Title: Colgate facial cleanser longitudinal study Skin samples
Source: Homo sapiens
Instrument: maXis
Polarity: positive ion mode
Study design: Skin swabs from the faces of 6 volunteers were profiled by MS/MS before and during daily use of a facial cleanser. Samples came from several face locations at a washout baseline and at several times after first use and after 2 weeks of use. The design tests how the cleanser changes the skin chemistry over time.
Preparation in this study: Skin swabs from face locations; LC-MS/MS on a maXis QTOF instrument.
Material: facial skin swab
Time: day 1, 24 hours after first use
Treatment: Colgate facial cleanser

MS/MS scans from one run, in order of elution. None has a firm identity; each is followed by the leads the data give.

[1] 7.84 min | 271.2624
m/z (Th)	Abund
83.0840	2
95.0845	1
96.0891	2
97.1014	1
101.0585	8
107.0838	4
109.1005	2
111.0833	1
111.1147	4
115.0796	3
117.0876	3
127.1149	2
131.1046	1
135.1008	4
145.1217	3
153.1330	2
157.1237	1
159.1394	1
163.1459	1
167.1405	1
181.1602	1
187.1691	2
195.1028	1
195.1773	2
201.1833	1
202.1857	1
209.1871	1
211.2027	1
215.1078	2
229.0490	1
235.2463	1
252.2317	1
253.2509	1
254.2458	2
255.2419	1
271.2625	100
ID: Ion formula C17H35O2+; adduct and structure open.

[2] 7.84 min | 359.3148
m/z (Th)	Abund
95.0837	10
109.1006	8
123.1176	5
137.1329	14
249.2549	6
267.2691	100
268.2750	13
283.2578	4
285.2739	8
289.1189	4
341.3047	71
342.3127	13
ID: Probably MG 18:0, C21H42O4, as [M+H]+.
Peak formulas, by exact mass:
  109.1006 C8H13+
  123.1176 C9H15+
  137.1329 C10H17+
  267.2691 C18H35O+ (loss of C3H8O3)
  341.3047 C21H41O3+ (loss of H2O)

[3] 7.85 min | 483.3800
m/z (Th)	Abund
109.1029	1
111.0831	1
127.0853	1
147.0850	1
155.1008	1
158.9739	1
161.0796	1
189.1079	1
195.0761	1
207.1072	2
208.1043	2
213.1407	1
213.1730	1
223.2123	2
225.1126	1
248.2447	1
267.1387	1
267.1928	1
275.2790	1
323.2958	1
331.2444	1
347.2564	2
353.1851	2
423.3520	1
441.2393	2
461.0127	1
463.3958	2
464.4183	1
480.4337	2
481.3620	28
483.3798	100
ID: Tentative composition C30H52NaO3+. A better scan would help confirm this.

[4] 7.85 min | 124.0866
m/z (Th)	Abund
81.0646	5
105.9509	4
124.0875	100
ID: Tentative composition C6H10N3+. A better scan would help confirm this.

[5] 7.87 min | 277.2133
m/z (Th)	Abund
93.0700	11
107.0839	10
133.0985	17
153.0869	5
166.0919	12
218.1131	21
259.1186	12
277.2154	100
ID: Ion formula C16H30NaO2+; adduct and structure open. Another ion of the same compound would help confirm this.

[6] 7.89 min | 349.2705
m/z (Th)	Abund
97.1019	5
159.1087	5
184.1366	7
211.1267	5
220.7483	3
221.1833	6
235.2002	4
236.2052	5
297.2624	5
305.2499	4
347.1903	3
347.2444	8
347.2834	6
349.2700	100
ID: Tentative composition C22H37O3+. A better scan would help confirm this.

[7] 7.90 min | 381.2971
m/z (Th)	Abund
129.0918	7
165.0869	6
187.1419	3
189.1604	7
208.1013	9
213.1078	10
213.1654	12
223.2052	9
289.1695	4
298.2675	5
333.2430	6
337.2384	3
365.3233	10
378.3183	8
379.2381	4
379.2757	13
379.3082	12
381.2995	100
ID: Ion formula C21H42NaO4+; adduct and structure open. Another ion of the same compound would help confirm this.

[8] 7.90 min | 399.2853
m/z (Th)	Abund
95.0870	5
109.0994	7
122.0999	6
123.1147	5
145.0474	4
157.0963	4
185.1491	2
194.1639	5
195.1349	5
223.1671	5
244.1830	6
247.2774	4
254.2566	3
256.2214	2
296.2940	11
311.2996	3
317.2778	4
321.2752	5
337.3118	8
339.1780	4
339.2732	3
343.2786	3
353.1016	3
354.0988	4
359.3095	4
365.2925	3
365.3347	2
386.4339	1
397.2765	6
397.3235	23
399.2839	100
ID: Tentative composition C24H40NaO3+. Another ion of the same compound would help confirm this.

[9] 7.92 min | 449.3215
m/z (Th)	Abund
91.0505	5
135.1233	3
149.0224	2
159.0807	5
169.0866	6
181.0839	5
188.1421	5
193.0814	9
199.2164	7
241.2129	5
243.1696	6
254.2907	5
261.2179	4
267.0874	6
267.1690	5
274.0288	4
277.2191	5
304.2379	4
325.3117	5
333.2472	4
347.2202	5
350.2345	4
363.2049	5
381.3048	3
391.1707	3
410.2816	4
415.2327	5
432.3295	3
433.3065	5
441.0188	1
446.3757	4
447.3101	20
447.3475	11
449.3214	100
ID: Tentative composition C27H45O5+. A better scan would help confirm this.

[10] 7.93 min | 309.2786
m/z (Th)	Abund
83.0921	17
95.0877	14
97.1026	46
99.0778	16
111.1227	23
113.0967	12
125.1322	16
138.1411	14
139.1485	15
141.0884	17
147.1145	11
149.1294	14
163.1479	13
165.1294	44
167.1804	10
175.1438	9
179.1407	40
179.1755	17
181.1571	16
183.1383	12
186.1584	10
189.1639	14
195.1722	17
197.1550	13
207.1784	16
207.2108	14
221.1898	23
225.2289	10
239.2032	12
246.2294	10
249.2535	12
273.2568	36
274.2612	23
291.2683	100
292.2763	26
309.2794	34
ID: Ion formula C20H37O2+; adduct and structure open.

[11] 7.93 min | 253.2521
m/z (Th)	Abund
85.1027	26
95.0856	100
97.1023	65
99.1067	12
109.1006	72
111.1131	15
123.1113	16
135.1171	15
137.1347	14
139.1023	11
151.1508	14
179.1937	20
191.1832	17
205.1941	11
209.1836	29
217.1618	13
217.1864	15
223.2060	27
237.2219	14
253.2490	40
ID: Ion formula C17H33O+; adduct and structure open. A better scan would help confirm this.
Structure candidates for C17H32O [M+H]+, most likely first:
  heptadec-10-en-2-one, CCCCCCC=CCCCCCCCC(C)=O: 14%
  heptadec-6-en-2-one, CCCCCCCCCCC=CCCCC(C)=O: 5%
  15-Methylhexadec-10-en-2-one, CC(=O)CCCCCCCC=CCCCC(C)C: 3%
  other: 78%
Peak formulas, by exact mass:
  95.0856 C7H11+
  97.1023 C7H13+
  109.1006 C8H13+
  135.1171 C10H15+
  205.1941 C15H25+ (loss of C2H8O)
  223.2060 C15H27O+ (loss of C2H6)
  237.2219 C16H29O+ (loss of CH4)

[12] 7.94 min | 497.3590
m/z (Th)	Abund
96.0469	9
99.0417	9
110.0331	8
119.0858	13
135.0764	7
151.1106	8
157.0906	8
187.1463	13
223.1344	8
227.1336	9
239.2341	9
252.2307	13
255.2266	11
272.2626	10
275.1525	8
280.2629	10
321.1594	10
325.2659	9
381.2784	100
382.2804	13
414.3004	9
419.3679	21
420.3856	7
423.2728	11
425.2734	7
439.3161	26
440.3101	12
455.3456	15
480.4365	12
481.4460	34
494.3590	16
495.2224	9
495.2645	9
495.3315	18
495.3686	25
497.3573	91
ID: Ion formula C30H50NaO4+; adduct and structure open. A better scan would help confirm this.

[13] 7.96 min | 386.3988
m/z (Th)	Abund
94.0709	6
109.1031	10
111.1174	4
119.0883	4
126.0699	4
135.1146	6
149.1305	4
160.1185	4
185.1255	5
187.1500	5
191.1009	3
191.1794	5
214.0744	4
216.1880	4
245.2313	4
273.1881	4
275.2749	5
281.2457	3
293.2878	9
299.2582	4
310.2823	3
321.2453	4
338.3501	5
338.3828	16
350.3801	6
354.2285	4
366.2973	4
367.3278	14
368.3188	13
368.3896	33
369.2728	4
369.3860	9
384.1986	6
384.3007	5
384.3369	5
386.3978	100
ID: Tentative composition C24H52NO2+.

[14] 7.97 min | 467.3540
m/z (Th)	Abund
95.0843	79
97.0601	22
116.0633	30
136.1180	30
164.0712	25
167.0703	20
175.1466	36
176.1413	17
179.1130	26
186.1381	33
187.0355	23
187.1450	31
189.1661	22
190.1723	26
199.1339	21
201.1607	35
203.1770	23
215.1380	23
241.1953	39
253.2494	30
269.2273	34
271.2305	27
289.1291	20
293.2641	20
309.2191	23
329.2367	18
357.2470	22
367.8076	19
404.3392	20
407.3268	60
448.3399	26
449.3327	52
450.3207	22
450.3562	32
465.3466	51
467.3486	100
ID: Tentative composition C31H47O3+. A better scan would help confirm this. Much of the strong signal is not assigned to this ion.

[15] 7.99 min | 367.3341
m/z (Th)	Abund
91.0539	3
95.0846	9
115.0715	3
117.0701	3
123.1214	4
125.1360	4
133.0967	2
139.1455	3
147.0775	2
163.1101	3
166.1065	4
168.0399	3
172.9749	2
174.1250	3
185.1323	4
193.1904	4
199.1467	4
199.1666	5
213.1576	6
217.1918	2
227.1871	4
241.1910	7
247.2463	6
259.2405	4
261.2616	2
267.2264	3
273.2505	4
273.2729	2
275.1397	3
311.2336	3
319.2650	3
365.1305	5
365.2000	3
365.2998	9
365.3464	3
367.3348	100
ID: Ion formula C27H43+; adduct and structure open. A better scan would help confirm this.

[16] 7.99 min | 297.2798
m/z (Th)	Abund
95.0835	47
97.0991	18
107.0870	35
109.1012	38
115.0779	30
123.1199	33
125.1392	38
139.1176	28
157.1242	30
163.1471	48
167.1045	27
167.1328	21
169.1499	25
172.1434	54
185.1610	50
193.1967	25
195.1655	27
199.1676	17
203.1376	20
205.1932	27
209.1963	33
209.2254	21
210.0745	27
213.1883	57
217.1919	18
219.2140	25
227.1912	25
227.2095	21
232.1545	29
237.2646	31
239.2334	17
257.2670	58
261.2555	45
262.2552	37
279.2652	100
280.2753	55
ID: Fragments with one fitting formula: 109.1012 C8H13+. No formula scored well. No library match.
